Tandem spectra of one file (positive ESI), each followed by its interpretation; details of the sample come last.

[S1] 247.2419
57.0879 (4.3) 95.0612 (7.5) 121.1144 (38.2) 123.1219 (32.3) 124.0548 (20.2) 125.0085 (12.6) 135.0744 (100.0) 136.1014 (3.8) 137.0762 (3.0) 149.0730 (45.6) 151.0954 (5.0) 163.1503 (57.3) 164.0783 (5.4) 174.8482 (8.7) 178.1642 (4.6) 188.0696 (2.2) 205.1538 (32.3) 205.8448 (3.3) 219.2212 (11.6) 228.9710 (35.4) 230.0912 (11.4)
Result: Ion formula C18H31+; adduct and structure open. A better scan would help confirm this. Some main peaks are unassigned, so the spectrum may be mixed. Observed at 40.0 min.

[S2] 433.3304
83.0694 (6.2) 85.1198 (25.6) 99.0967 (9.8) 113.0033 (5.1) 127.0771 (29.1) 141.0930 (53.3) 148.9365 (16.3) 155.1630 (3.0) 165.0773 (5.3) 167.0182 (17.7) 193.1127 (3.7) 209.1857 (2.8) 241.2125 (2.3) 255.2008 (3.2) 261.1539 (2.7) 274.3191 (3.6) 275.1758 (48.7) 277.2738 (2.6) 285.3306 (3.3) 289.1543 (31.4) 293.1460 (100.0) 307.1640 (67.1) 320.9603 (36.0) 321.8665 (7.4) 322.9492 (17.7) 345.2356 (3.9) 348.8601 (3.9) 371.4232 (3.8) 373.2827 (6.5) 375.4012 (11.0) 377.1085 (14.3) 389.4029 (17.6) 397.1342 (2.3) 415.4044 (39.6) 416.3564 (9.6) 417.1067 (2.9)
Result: Best ion formula, uncertain: C27H45O4+. Some main peaks are unassigned, so the spectrum may be mixed. Observed at 40.1 min.

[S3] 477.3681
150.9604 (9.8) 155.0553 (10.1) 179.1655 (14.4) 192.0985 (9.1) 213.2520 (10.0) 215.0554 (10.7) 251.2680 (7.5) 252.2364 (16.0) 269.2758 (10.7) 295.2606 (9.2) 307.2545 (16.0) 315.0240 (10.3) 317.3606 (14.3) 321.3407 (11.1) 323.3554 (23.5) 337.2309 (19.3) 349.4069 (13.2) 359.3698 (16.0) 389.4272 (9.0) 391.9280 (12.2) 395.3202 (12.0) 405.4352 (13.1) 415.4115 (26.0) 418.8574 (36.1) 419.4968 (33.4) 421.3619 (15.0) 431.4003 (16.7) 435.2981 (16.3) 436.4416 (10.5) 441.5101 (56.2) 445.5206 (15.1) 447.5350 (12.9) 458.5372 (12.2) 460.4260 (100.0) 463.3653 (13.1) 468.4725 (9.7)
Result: Best ion formula, uncertain: C28H49N2O4+. A better scan would help confirm this. Some main peaks are unassigned, so the spectrum may be mixed. Observed at 40.2 min.

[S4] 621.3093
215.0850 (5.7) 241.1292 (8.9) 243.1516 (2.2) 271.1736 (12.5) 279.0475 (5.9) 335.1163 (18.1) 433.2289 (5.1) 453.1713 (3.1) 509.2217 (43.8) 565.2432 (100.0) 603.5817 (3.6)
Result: Ion formula C33H51O7P2+; adduct and structure open. A better scan would help confirm this. Observed at 40.2 min.

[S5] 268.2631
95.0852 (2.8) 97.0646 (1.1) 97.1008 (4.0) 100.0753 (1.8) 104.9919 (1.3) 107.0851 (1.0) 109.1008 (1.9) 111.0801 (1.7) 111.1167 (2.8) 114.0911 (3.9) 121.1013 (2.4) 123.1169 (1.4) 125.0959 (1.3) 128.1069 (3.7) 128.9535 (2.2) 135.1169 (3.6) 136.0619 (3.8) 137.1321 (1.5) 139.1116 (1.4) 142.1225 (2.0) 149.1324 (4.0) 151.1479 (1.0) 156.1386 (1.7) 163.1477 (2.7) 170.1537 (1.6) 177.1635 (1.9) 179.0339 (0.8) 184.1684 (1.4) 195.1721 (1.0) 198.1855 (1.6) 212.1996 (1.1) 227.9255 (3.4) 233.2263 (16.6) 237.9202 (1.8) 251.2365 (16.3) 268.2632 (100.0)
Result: Losses from the precursor: NH3 to 251.2365, H2O + NH3 to 233.2263. Likely the lipid FA 17:1 amide (C17H33NO, [M+H]+). Observed at 40.2 min.

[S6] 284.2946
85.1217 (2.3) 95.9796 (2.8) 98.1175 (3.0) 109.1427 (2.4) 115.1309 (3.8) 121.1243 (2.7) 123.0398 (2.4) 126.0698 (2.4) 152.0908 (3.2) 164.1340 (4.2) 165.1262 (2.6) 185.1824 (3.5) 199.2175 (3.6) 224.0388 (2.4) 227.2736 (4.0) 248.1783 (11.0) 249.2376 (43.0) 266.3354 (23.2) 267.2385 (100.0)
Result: Best ion formula, uncertain: C18H38NO+. A better scan would help confirm this. Some main peaks are unassigned, so the spectrum may be mixed. Observed at 40.3 min.

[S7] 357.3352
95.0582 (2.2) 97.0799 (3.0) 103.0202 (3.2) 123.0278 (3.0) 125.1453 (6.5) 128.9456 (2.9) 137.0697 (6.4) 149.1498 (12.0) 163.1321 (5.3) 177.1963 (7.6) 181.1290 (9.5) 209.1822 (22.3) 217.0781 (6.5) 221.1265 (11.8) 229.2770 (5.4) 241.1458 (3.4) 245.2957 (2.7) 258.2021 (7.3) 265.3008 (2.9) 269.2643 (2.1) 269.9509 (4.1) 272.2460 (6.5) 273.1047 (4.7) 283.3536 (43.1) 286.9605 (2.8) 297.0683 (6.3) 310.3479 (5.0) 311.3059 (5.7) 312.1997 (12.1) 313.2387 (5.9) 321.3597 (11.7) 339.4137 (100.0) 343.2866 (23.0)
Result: Losses from the precursor: HCl to 321.3597. Small ions: 163.1321 C8H19O3+. Observed at 40.6 min.

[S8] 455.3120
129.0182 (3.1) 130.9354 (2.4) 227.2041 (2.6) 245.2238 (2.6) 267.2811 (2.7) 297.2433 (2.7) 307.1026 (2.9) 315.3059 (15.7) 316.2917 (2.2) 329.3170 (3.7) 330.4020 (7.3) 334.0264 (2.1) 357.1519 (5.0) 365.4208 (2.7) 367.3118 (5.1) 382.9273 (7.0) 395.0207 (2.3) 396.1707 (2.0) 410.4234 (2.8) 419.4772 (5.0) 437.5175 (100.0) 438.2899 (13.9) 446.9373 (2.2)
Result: Best ion formula, uncertain: C27H44NaO4+. A better scan would help confirm this. Some main peaks are unassigned, so the spectrum may be mixed. Observed at 40.7 min.

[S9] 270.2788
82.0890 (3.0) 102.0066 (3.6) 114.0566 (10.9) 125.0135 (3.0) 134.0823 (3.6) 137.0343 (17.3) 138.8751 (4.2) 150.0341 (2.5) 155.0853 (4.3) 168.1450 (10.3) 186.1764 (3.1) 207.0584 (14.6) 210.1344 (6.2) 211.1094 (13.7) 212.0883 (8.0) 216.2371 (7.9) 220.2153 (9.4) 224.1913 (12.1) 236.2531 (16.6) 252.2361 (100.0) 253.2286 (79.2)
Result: Best ion formula, uncertain: C17H36NO+. A better scan would help confirm this. Some main peaks are unassigned, so the spectrum may be mixed. Observed at 40.7 min.

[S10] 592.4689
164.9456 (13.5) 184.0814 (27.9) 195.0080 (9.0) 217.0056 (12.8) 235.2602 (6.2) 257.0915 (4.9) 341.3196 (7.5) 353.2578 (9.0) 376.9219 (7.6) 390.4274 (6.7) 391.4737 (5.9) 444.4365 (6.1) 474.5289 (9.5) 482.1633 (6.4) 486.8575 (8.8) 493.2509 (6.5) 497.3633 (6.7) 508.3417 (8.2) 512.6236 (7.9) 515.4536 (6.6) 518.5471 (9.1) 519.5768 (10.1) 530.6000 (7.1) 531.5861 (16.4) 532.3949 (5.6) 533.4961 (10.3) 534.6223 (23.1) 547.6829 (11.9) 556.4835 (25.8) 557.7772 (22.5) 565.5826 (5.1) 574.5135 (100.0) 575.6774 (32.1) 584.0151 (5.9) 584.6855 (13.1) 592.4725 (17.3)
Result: Ion formula C32H67NO6P+; adduct and structure open. A better scan would help confirm this. Some main peaks are unassigned, so the spectrum may be mixed. Observed at 40.8 min.

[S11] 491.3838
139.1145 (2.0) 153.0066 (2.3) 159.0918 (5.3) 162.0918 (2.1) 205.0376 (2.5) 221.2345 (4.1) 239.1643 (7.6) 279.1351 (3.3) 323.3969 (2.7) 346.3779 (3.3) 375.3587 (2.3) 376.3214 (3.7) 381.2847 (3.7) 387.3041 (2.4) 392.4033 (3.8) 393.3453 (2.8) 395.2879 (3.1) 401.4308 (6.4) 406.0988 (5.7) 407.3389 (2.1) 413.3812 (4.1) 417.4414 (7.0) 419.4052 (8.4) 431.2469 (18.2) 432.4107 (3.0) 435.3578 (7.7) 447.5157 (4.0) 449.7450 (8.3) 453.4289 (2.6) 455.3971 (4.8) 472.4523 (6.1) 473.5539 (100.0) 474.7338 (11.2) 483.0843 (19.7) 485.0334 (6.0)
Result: Best ion formula, uncertain: C29H51N2O4+. A better scan would help confirm this. Some main peaks are unassigned, so the spectrum may be mixed. Observed at 40.8 min.

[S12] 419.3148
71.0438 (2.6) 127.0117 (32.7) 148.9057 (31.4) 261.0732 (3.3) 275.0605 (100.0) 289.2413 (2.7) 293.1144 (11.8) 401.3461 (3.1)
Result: Ion formula C26H43O4+; adduct and structure open. A better scan would help confirm this. Some main peaks are unassigned, so the spectrum may be mixed. Observed at 40.9 min.

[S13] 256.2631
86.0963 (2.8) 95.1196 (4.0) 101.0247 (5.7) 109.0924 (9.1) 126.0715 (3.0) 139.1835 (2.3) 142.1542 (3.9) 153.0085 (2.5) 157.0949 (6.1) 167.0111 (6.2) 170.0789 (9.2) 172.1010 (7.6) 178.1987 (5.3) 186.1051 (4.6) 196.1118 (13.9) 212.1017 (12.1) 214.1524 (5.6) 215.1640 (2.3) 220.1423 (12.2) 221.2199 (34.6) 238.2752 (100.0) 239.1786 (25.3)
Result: Best ion formula, uncertain: C16H34NO+. Some main peaks are unassigned, so the spectrum may be mixed. Observed at 40.9 min.

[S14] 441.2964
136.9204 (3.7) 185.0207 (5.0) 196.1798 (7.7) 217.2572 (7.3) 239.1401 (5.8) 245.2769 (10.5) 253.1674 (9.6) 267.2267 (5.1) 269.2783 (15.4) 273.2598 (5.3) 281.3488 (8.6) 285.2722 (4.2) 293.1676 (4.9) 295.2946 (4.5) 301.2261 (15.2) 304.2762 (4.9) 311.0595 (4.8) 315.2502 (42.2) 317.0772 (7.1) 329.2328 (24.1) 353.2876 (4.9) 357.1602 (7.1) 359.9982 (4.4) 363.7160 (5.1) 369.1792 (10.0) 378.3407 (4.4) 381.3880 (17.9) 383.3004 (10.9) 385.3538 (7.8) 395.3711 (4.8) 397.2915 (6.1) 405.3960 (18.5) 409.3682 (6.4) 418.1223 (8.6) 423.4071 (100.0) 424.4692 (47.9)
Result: Best ion formula, uncertain: C26H42NaO4+. A better scan would help confirm this. Some main peaks are unassigned, so the spectrum may be mixed. Observed at 41.0 min.

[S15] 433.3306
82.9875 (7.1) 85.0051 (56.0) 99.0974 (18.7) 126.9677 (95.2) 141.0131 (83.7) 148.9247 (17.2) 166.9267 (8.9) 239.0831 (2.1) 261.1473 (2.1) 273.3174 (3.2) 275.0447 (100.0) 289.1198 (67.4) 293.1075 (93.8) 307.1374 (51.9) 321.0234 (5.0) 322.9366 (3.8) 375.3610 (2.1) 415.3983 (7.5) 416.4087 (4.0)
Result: Best ion formula, uncertain: C27H45O4+. A better scan would help confirm this. Some main peaks are unassigned, so the spectrum may be mixed. Observed at 41.0 min.

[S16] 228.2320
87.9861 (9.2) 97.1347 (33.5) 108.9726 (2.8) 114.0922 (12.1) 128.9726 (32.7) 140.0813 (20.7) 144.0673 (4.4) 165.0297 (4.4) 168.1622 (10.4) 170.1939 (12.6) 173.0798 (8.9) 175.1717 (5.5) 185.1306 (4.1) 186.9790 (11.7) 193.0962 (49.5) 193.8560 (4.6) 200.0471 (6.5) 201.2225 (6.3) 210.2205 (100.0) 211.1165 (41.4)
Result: Best ion formula, uncertain: C14H30NO+. Some main peaks are unassigned, so the spectrum may be mixed. Observed at 41.0 min.

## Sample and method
Species: Homo sapiens
Instrument: LTQ Orbitrap Velos
Study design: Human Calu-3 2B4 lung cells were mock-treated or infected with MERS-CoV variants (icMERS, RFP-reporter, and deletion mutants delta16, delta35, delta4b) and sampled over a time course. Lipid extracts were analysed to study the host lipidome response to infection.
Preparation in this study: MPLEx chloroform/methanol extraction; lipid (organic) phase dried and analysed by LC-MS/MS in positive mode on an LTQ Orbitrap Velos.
Material: Calu-3 2B4 cells
Treatment: icMERS-CoV infection
Time: 3 hours
Method: lipidomics, positive mode
Data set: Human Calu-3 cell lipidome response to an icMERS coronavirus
